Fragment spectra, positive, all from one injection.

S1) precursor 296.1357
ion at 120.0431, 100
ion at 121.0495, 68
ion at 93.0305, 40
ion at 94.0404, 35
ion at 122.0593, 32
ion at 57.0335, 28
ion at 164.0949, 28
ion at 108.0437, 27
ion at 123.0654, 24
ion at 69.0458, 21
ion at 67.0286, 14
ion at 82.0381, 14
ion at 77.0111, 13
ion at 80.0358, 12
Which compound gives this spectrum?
Mass differences fit C5H8O4 to 164.0949. Peaks explained: 122.0593 C7H8NO+, 120.0431 C7H6NO+, 108.0437 C6H6NO+, 94.0404 C4H4N3+, 69.0458 C3H5N2+, 57.0335 C3H5O+. [M+H]+ of C12H17N5O4, probably N6,N6-Dimethyladenosine, CN(C)c1ncnc2c1ncn2C1OC(CO)C(O)C1O. (p = 0.75). Retention time: 43 s.
Structure candidates for C12H17N5O4 [M+H]+, most likely first: N6,N6-Dimethyladenosine, CN(C)c1ncnc2c1ncn2C1OC(CO)C(O)C1O 0.75; something else 0.25

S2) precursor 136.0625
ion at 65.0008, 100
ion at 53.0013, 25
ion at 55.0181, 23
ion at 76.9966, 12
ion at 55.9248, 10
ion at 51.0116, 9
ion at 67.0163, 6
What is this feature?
The ion is C5H6N5+. A better scan would help confirm this. Much of the strong signal is not assigned to this ion. Retention time: 47 s.

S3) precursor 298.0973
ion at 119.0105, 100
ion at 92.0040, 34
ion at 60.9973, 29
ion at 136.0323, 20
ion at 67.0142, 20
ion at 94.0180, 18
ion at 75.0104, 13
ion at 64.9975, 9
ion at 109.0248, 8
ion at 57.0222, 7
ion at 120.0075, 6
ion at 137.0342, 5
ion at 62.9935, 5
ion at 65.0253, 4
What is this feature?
[M+H]+ of C11H15N5O3S, probably 5'-methylthioadenosine, CSCC1OC(n2cnc3c(N)ncnc32)C(O)C1O. Likely class: 5'-deoxyribonucleosides. A better scan would help confirm this. (p = 0.76). Retention time: 48 s.
Structure candidates for C11H15N5O3S [M+H]+, most likely first: 5'-methylthioadenosine, CSCC1OC(n2cnc3c(N)ncnc32)C(O)C1O 0.76; something else 0.24

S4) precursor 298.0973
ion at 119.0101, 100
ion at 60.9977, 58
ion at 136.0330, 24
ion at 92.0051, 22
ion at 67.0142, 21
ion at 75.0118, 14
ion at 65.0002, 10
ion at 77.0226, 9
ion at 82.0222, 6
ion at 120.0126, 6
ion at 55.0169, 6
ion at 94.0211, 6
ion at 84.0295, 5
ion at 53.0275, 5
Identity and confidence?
Ion C11H16N5O3S+, likely [M+H]+ of C11H15N5O3S; structure open. A better scan would help confirm this. (p = 0.83). Retention time: 49 s.
Structure candidates for C11H15N5O3S [M+H]+, most likely first: 5'-methylthioadenosine, CSCC1OC(n2cnc3c(N)ncnc32)C(O)C1O 0.43; something else 0.57

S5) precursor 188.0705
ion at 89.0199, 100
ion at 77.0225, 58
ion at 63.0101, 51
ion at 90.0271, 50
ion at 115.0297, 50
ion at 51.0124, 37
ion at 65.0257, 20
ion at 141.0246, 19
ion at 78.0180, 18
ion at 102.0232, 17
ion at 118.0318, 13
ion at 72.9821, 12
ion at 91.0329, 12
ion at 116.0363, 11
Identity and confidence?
The ion is C11H10NO2+. A better scan would help confirm this. Much of the strong signal is not assigned to this ion. Retention time: 47 s.

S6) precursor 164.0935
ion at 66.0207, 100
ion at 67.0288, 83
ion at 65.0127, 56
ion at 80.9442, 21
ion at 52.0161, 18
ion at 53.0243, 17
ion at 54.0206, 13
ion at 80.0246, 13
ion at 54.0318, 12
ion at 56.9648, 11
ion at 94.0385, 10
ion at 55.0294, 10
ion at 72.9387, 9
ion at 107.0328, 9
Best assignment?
[M+H]+ of C7H9N5, probably 6-dimethylaminopurine, CN(C)c1ncnc2nc[nH]c12. (p = 0.84). Retention time: 42 s.
Structure candidates for C7H9N5 [M+H]+, most likely first: 6-dimethylaminopurine, CN(C)c1ncnc2nc[nH]c12 0.84; something else 0.16

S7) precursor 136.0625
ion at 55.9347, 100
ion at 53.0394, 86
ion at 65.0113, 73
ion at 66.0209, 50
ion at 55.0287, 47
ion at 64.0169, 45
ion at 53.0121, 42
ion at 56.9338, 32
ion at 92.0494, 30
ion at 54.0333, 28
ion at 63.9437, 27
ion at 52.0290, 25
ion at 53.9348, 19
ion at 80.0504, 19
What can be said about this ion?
Tentative composition C5H6N5+. A better scan would help confirm this. (p = 0.89). Retention time: 44 s.

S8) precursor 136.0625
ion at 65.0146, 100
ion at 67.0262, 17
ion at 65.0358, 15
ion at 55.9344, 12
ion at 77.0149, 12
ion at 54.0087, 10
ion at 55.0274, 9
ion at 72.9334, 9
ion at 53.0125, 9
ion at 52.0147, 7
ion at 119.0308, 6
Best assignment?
The ion is C5H6N5+. A better scan would help confirm this. (p = 0.98). Retention time: 43 s.

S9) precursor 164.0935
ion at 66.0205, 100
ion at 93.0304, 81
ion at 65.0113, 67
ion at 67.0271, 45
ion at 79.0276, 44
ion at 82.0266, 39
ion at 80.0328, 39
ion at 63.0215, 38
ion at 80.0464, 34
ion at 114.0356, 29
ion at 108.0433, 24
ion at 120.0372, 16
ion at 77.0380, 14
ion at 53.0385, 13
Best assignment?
[M+H]+ of C7H9N5, probably 6-dimethylaminopurine, CN(C)c1ncnc2nc[nH]c12. A better scan would help confirm this. (p = 0.82). Retention time: 44 s.
Structure candidates for C7H9N5 [M+H]+, most likely first: 6-dimethylaminopurine, CN(C)c1ncnc2nc[nH]c12 0.82; something else 0.18

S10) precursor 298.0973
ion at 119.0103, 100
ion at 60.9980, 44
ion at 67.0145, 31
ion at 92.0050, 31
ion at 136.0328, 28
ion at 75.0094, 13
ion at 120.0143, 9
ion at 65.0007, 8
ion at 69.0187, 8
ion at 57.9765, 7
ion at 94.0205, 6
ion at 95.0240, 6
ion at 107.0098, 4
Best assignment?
Ion C11H16N5O3S+, likely [M+H]+ of C11H15N5O3S; structure open. A better scan would help confirm this. (p = 0.88). Retention time: 47 s.
Structure candidates for C11H15N5O3S [M+H]+, most likely first: 5'-methylthioadenosine, CSCC1OC(n2cnc3c(N)ncnc32)C(O)C1O 0.43; something else 0.57

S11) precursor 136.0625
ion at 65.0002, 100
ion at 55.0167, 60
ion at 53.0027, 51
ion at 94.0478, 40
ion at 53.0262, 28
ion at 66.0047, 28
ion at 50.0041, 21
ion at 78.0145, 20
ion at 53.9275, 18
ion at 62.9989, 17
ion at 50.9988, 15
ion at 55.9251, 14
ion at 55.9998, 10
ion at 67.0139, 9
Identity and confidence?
The ion is C5H6N5+. A better scan would help confirm this. Much of the strong signal is not assigned to this ion. Retention time: 46 s.

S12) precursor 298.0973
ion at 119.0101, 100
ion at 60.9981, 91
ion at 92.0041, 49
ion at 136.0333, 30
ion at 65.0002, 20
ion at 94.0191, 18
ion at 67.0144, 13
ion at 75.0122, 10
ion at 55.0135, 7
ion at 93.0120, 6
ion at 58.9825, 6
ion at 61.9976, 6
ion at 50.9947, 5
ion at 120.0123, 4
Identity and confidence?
Ion C11H16N5O3S+, likely [M+H]+ of C11H15N5O3S; structure open. A better scan would help confirm this. (p = 0.87). Retention time: 48 s.
Structure candidates for C11H15N5O3S [M+H]+, most likely first: 5'-methylthioadenosine, CSCC1OC(n2cnc3c(N)ncnc32)C(O)C1O 0.43; something else 0.57

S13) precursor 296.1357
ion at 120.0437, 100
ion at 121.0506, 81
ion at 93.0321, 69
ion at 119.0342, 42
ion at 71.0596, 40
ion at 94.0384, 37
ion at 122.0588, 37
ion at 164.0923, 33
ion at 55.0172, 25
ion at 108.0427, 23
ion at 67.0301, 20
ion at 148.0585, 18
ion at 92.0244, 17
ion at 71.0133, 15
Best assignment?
Mass differences fit C5H8O4 to 164.0923. [M+H]+ of C12H17N5O4, probably N6,N6-Dimethyladenosine, CN(C)c1ncnc2c1ncn2C1OC(CO)C(O)C1O. (p = 0.76). Retention time: 42 s.
Structure candidates for C12H17N5O4 [M+H]+, most likely first: N6,N6-Dimethyladenosine, CN(C)c1ncnc2c1ncn2C1OC(CO)C(O)C1O 0.76; something else 0.24

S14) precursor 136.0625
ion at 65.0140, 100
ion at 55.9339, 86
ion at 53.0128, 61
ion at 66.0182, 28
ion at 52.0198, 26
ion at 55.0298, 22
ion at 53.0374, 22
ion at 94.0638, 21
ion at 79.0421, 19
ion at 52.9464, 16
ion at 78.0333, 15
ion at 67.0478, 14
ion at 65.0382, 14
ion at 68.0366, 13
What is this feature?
The ion is C5H6N5+. Retention time: 45 s.

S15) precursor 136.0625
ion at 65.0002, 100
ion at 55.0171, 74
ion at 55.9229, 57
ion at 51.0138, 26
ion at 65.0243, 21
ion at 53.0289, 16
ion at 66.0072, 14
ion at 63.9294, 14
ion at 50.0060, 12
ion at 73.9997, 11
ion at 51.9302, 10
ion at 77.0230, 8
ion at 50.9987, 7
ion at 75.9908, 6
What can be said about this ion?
The ion is C5H6N5+. A better scan would help confirm this. Much of the strong signal is not assigned to this ion. Retention time: 49 s.

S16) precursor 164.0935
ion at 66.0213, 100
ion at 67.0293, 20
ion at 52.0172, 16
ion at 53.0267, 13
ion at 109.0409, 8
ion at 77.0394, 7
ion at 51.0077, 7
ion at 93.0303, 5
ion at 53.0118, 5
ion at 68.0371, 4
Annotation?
[M+H]+ of C7H9N5, probably 6-dimethylaminopurine, CN(C)c1ncnc2nc[nH]c12. Likely class: Imidazopyrimidines. (p = 0.78). Retention time: 43 s.
Structure candidates for C7H9N5 [M+H]+, most likely first: 6-dimethylaminopurine, CN(C)c1ncnc2nc[nH]c12 0.78; N,N-dimethylpurin-4-amine, CN(C)C12N=CN=CC1=NC=N2 0.05; something else 0.17

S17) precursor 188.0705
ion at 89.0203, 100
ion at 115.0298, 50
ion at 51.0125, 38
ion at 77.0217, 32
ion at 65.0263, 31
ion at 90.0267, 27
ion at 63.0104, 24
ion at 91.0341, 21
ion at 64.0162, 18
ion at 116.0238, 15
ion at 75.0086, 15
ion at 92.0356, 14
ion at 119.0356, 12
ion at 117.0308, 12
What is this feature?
The ion is C11H10NO2+. A better scan would help confirm this. Much of the strong signal is not assigned to this ion. Retention time: 47 s.

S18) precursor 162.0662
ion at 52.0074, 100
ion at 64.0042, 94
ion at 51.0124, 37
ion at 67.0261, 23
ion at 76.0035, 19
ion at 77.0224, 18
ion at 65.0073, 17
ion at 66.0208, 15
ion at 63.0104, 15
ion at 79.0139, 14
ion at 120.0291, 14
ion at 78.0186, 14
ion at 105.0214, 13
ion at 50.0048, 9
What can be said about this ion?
Tentative composition C8H8N3O+. A better scan would help confirm this. Much of the strong signal is not assigned to this ion. Retention time: 49 s.

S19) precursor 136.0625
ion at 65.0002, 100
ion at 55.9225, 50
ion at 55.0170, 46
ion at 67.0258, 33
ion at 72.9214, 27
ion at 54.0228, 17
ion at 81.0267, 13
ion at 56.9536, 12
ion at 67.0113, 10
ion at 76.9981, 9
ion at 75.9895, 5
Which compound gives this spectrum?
The ion is C5H6N5+. A better scan would help confirm this. Much of the strong signal is not assigned to this ion. Retention time: 48 s.

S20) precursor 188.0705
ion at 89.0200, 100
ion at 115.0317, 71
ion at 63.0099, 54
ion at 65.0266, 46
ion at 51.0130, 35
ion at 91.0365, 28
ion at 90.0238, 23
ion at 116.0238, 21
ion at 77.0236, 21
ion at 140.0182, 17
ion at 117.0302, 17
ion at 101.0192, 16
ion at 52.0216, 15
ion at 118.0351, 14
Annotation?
The ion is C11H10NO2+. A better scan would help confirm this. Much of the strong signal is not assigned to this ion. Retention time: 46 s.

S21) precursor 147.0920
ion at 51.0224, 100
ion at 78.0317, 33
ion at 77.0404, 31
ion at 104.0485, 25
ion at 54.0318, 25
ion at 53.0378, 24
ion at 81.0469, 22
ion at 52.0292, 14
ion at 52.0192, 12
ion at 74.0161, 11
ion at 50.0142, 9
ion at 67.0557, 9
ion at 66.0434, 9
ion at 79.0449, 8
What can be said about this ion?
Fragments: 104.0485 C7H6N+, 51.0224 C4H3+. Tentatively Dimethylbenzimidazole, Cc1cc2nc[nH]c2cc1C (C9H10N2, [M+H]+). (p = 0.51). Retention time: 41 s.
Structure candidates for C9H10N2 [M+H]+, most likely first: Dimethylbenzimidazole, Cc1cc2nc[nH]c2cc1C 0.51; 1,3-Dimethylpyrrolo[1,2-a]pyrazine, Cc1cn2cccc2c(C)n1 0.06; 3,4-Dimethylpyrrolo[1,2-a]pyrazine, Cc1ncc2cccn2c1C 0.05; something else 0.38

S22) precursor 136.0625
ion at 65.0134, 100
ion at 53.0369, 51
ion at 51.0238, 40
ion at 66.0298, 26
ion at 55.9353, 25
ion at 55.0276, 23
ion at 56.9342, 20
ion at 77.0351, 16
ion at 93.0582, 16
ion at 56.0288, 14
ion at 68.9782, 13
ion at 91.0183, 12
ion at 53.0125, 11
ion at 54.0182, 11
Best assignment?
The ion is C5H6N5+. A better scan would help confirm this. (p = 0.92). Retention time: 44 s.

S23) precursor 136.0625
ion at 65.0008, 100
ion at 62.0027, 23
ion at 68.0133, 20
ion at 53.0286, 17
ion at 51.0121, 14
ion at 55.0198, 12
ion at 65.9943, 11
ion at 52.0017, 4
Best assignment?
The ion is C5H6N5+. A better scan would help confirm this. Much of the strong signal is not assigned to this ion. Retention time: 46 s.

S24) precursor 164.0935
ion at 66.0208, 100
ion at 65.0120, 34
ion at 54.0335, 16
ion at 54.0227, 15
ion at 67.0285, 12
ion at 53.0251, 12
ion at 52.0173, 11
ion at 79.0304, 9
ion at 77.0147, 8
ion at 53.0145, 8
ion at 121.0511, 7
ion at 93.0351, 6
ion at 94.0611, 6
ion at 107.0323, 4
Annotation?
[M+H]+ of C7H9N5, probably 6-dimethylaminopurine, CN(C)c1ncnc2nc[nH]c12. (p = 0.86). Retention time: 41 s.
Structure candidates for C7H9N5 [M+H]+, most likely first: 6-dimethylaminopurine, CN(C)c1ncnc2nc[nH]c12 0.86; something else 0.14

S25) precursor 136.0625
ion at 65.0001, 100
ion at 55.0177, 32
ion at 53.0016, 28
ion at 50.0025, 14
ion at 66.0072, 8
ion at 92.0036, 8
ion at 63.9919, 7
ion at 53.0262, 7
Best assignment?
Tentative composition C5H6N5+. Much of the strong signal is not assigned to this ion. Retention time: 47 s.

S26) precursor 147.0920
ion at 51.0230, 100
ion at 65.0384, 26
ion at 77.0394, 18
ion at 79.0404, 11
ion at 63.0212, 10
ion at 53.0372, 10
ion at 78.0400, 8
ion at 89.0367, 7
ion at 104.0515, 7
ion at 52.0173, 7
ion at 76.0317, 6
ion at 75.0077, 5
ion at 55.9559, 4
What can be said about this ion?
[M+H]+ of C9H10N2, probably Dimethylbenzimidazole, Cc1cc2nc[nH]c2cc1C. (p = 0.70). Retention time: 42 s.
Structure candidates for C9H10N2 [M+H]+, most likely first: Dimethylbenzimidazole, Cc1cc2nc[nH]c2cc1C 0.70; something else 0.30

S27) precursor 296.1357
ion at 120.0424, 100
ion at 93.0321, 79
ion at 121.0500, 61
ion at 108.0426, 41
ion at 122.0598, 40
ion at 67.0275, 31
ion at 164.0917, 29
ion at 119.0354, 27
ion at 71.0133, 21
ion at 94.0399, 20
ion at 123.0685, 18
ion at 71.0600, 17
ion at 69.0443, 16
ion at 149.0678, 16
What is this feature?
Fragments: 122.0598 C7H8NO+, 119.0354 C5H3N4+, 94.0399 C4H4N3+, 93.0321 C6H5O+, 71.0133 C3H3O2+, 67.0275 C3H3N2+. [M+H]+ of C12H17N5O4, probably N6,N6-Dimethyladenosine, CN(C)c1ncnc2c1ncn2C1OC(CO)C(O)C1O. (p = 0.76). Retention time: 41 s.
Structure candidates for C12H17N5O4 [M+H]+, most likely first: N6,N6-Dimethyladenosine, CN(C)c1ncnc2c1ncn2C1OC(CO)C(O)C1O 0.76; something else 0.24

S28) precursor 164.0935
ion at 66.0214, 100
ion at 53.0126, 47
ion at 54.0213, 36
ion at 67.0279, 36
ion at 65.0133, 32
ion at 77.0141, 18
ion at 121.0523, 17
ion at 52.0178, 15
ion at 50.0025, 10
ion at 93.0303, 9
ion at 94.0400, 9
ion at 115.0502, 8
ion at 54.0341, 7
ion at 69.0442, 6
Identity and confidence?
[M+H]+ of C7H9N5, probably 6-dimethylaminopurine, CN(C)c1ncnc2nc[nH]c12. (p = 0.85). Retention time: 41 s.
Structure candidates for C7H9N5 [M+H]+, most likely first: 6-dimethylaminopurine, CN(C)c1ncnc2nc[nH]c12 0.85; something else 0.15

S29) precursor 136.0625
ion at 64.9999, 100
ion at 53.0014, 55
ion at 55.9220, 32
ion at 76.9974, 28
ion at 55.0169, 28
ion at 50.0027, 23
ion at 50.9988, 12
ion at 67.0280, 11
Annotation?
The ion is C5H6N5+. A better scan would help confirm this. Much of the strong signal is not assigned to this ion. Retention time: 48 s.

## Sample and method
Organism: Antarctic bacteria
Acquired on: Agilent QTOF
Preparation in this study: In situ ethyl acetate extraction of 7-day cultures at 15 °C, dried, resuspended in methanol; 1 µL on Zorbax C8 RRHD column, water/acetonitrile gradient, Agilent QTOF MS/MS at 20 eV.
This injection: treatment: sodium nitroprusside (SNP); medium: YES
Project: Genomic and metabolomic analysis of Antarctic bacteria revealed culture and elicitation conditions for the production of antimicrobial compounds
Tags: Metabolome, Antarctic, Bacteria
